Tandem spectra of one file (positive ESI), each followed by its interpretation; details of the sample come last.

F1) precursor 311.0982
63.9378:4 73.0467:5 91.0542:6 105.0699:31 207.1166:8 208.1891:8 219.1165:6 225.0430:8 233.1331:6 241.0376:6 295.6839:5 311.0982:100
Reads as siloxane background ion. This scan alone may not settle the call. (p = 0.93). Retention 5.6 min. CE 21.

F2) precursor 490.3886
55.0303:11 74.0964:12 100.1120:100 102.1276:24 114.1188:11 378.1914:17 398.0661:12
Ion formula probably C30H52NO4+. This scan alone may not settle the call. (p = 0.83). Retention 5.6 min. CE 21.
Peak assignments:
  74.0964 = C4H12N+
  100.1120 = C6H14N+
  102.1276 = C6H16N+

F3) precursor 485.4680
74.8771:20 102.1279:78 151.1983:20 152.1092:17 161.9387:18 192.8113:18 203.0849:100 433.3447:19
Ion formula probably C29H61N2O3+. This scan alone may not settle the call. Retention 5.6 min. CE 21.

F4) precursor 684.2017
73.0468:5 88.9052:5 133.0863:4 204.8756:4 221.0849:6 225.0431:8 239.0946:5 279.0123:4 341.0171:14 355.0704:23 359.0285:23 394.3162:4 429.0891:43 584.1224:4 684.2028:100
Reads as siloxane background ion. (p = 0.95). Retention 5.7 min. CE 21.

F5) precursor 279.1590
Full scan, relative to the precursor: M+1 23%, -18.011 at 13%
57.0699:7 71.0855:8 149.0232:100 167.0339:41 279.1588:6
[M+H]+ of C16H22O4; best candidate, uncertain: MEHP, CCCCC(CC)COC(=O)c1ccccc1C(=O)O. Class: Benzene and substituted derivatives. (p = 0.67). Retention 5.7 min. CE 21.
Ranked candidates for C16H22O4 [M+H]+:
  MEHP, CCCCC(CC)COC(=O)c1ccccc1C(=O)O: 67%
  Octyl hydrogen phthalate, CCCCCCCCOC(=O)c1ccccc1C(=O)O: 4%
  not listed: 29%
Peak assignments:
  57.0699 = C4H9+
  71.0855 = C5H11+
  149.0232 = C8H5O3+
  167.0339 = C8H7O4+
  279.1588 = precursor

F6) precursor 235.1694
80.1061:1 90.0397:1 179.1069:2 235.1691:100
Ion formula probably C15H23O2+. Retention 5.6 min. CE 21.

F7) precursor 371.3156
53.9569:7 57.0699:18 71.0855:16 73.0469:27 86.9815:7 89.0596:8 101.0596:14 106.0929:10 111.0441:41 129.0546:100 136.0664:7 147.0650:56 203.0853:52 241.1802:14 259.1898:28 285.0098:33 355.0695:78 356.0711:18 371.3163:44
Likely Di(2-ethylhexyl) adipate, CCCCC(CC)COC(=O)CCCCC(=O)OCC(CC)CCCC (C22H42O4, [M+H]+). Class: Fatty Acyls. (p = 0.88). Retention 5.6 min. CE 21.
Ranked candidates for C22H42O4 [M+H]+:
  Di(2-ethylhexyl) adipate, CCCCC(CC)COC(=O)CCCCC(=O)OCC(CC)CCCC: 88%
  Dioctyl adipate, CCCCCCCCOC(=O)CCCCC(=O)OCCCCCCCC: 3%
  not listed: 9%
Peak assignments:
  57.0699 = C4H9+ from *CCCC
  71.0855 = C5H11+
  101.0596 = C5H9O2+
  111.0441 = C6H7O2+
  129.0546 = C6H9O3+
  147.0650 = C6H11O4+
  241.1802 = C14H25O3+ from *C(=O)CCCCC(=O)OCC(CC)CCCC
  259.1898 = C14H27O4+ from *OC(=O)CCCCC(=O)OCC(CC)CCCC
  371.3163 = precursor

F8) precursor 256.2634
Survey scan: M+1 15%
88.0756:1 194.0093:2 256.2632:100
Composition C16H34NO+; not identified further. May be an in-source fragment. Retention 5.6 min. CE 21.

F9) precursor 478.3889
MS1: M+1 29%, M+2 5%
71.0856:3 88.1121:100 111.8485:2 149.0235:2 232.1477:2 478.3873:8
Ion formula probably C29H52NO4+. (p = 0.74). Retention 5.6 min. CE 21.
Peak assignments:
  88.1121 = C5H14N+
  478.3873 = precursor

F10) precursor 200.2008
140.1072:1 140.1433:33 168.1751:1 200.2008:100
Ion C12H26NO+, likely [M+H]+ of C12H25NO; structure open. (p = 0.76). Retention 5.6 min. CE 21.
Peak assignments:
  140.1433 = C9H18N+ loss of C3H8O
  200.2008 = precursor

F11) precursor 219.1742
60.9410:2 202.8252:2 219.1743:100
Composition C15H23O+; not identified further. This scan alone may not settle the call. Retention 5.6 min. CE 21.

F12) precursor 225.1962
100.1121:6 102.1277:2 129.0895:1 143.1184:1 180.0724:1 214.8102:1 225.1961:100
Likely Dicyclohexylurea, O=C(NC1CCCCC1)NC1CCCCC1 (C13H24N2O, [M+H]+). Class: Organic carbonic acids and derivatives. (p = 0.89). Retention 5.6 min. CE 21.
Ranked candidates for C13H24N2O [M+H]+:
  Dicyclohexylurea, O=C(NC1CCCCC1)NC1CCCCC1: 89%
  not listed: 11%
Peak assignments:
  100.1121 = C6H14N+ from *NC1CCCCC1
  102.1277 = C6H16N+
  143.1184 = C7H15N2O+ from *NC(=O)NC1CCCCC1
  225.1961 = precursor

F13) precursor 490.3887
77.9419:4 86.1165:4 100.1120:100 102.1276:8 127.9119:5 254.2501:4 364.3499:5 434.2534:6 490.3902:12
Ion C30H52NO4+, likely [M+H]+ of C30H51NO4; structure open. Class: Steroids and steroid derivatives. (p = 0.71). Retention 5.7 min. CE 21.
Ranked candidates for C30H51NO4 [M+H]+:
  CCCCCCNC(=O)CCC(C)C1CCC2C3C(O)CC4CC(O)CCC4(C)C3CC(=O)C12C (in silico): 12%
  CC(CCC(=O)NC1CCCCC1)C1CCC2C3C(O)CC4CC(O)CCC4(C)C3CC(O)C12C: 5%
  not listed: 83%
Peak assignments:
  100.1120 = C6H14N+
  102.1276 = C6H16N+
  490.3902 = precursor

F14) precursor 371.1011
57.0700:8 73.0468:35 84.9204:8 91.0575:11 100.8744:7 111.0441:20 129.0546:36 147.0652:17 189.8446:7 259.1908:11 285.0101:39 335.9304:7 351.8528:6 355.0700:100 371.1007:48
Reads as siloxane background ion. (p = 0.95) The spectrum may be mixed. Retention 5.5 min. CE 21.

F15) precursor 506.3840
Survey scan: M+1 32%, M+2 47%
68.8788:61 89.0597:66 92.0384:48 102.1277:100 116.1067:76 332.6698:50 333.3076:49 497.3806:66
Composition C30H52NO5+; not identified further. Retention 5.6 min. CE 21.

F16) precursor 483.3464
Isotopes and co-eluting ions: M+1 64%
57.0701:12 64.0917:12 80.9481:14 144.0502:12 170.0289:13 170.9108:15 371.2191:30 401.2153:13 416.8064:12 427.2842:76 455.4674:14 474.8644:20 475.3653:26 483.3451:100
Ion formula probably C31H47O4+. This scan alone may not settle the call. Retention 5.6 min. CE 21.

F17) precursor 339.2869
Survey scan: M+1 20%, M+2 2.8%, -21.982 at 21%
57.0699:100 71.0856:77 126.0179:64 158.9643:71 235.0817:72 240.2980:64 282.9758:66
Composition C19H40NaO3+; not identified further. Another ion of the same compound would help confirm this. Some main peaks are unassigned, so the spectrum may be mixed. Retention 5.5 min. CE 21.

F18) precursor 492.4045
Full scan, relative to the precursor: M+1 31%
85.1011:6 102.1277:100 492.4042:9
Ion formula probably C30H54NO4+. This scan alone may not settle the call. (p = 0.80). Retention 5.6 min. CE 21.
Peak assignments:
  85.1011 = C6H13+
  492.4042 = precursor

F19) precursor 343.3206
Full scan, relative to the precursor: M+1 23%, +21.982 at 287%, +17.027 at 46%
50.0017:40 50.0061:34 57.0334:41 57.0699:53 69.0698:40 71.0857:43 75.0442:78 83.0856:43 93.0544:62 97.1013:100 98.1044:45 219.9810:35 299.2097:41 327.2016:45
A weak lead: MG O-18:1, C21H42O3, [M+H]+. (p = 0.60). Retention 5.6 min. CE 21.
Peak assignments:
  57.0334 = C3H5O+
  57.0699 = C4H9+
  69.0698 = C5H9+
  71.0857 = C5H11+
  75.0442 = C3H7O2+
  83.0856 = C6H11+
  93.0544 = C3H9O3+
  97.1013 = C7H13+

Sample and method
Sample origin: Homo sapiens; human cytomegalovirus
MS platform: Thermo Orbitrap Exploris 240
Dose: 100 ug/mL
Method: positive mode, reversed phase C18
Material: cultured primary fibroblast cells
Treatment: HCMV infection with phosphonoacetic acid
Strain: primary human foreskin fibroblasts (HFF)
Time: 72 hours post infection
Dataset: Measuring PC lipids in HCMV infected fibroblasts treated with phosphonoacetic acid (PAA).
